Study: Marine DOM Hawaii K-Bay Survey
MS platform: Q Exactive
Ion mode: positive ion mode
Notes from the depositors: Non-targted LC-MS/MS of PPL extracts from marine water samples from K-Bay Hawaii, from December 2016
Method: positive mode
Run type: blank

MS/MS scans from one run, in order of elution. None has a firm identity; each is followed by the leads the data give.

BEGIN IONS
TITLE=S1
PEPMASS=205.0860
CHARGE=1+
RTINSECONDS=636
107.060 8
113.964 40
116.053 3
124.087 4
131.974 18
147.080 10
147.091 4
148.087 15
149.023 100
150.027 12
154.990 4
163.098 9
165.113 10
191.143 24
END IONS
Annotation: Ion formula probably C12H13O3+. Estimated probability 0.90.
Peak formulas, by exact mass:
  147.080: C10H11O+ (loss of C2H2O2)
  149.023: C8H5O3+ (loss of C4H8)

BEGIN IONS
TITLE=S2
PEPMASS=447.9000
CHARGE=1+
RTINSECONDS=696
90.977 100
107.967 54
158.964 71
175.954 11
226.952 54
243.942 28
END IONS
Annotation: Likely inorganic or metal-containing ion. Estimated probability 0.80.

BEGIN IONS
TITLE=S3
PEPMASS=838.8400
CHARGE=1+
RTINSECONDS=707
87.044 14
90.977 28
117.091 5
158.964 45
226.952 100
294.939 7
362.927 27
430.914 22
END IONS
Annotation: No confident match or formula.

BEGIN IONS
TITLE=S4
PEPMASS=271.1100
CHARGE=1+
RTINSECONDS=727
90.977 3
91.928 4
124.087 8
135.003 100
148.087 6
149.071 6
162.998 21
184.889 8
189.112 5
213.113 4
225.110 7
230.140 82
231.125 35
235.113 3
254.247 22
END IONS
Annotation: Not annotated.

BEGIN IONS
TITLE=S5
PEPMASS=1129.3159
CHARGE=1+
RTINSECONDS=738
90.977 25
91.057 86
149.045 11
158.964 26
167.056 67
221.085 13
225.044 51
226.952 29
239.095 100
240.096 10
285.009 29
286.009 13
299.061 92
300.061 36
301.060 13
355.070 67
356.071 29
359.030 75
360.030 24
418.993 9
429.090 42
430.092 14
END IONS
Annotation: Likely siloxane background ion. Estimated probability 0.95.

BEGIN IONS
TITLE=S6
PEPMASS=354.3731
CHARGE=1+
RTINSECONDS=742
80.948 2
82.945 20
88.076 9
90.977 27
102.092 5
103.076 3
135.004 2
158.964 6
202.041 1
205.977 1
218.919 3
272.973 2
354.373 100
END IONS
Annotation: No confident match or formula.

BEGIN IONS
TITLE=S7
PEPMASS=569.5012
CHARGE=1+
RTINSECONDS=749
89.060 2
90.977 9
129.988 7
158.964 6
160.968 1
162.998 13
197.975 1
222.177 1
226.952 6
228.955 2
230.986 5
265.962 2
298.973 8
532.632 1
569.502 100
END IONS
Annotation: Likely inorganic or metal-containing ion. Estimated probability 0.80.

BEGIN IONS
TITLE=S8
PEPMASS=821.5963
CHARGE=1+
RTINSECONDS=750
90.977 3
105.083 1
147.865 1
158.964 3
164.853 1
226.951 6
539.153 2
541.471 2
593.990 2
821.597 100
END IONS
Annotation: Ion formula C42H86NaO13+; adduct and structure open. Another ion of the same compound would help confirm this.

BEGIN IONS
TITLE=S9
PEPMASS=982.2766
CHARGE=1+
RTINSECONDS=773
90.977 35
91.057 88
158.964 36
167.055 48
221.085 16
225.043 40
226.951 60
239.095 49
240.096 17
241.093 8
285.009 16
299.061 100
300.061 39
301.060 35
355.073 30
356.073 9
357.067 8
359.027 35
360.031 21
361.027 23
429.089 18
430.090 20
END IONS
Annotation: Likely siloxane background ion. Estimated probability 0.95.

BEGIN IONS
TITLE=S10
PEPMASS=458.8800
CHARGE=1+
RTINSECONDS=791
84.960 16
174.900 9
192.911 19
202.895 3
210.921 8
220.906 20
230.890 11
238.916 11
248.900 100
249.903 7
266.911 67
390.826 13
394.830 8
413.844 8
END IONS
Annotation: Likely inorganic or metal-containing ion. Estimated probability 0.80.
